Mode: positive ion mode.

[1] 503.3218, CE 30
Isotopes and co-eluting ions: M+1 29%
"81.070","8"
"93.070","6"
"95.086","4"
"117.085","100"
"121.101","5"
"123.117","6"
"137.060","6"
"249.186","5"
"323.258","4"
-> The ion is C26H47O9+. This scan alone may not settle the call. Much of the strong signal is not assigned to this ion. RT 4.7 min.

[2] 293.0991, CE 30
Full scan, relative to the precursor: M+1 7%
"70.065","29" C4H8N+
"114.037","22" C5H8NS+
"116.071","100" C5H10NO2+
"178.036","15" C6H12NOS2+
"229.101","23" C10H17N2O2S+ loss of CH4OS
"293.099","6" C11H21N2O3S2+ precursor
-> C11H21N2O3S2+; most likely C11H20N2O3S2 as [M+H]+. No structure assigned. Likely class: Carboxylic acids and derivatives. RT 4.8 min.

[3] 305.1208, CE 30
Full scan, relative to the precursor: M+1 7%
"117.085","1"
"143.068","1" C5H12NaO3+
"305.121","100" C11H22NaO8+ precursor
-> Ion formula probably C11H22NaO8+. RT 4.8 min.

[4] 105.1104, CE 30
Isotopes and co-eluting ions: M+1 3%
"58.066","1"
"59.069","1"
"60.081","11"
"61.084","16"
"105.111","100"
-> The ion is C5H14NO+. The selected precursor is its M+1 isotope peak. RT 4.8 min.

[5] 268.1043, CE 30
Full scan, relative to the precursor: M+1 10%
"136.062","100" C5H6N5+ protonated adenine
"268.104","24" C10H14N5O4+ precursor
-> [M+H]+ of C10H13N5O4, probably Adenosine, Nc1ncnc2c1ncn2C1OC(CO)C(O)C1O. RT 4.8 min.
Structure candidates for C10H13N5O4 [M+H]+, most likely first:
  Adenosine, Nc1ncnc2c1ncn2C1OC(CO)C(O)C1O (0.73)
  something else (0.27)

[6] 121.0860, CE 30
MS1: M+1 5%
"59.049","100" C3H7O+ loss of C2H6O2
"93.070","4"
-> [M+H]+ of C5H12O3; best candidate, uncertain: 2-(2-Methoxyethoxy)ethanol, COCCOCCO. RT 4.8 min.
Structure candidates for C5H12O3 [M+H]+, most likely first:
  2-(2-Methoxyethoxy)ethanol, COCCOCCO (0.64)
  something else (0.36)

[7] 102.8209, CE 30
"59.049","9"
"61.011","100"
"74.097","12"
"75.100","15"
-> No formula scored well. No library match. RT 4.8 min.

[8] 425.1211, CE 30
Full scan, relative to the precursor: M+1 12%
"263.068","25" C15H12NaO3+
"425.121","100" C21H22NaO8+ precursor
-> The ion is C21H22NaO8+. This scan alone may not settle the call. RT 4.8 min.

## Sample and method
Sample origin: Arabidopsis thaliana
Instrument: Thermo Q Exactive HF hybrid Orbitrap
This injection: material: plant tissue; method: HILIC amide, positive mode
Project: Arabidopsis Nit1 knockout metabolomics
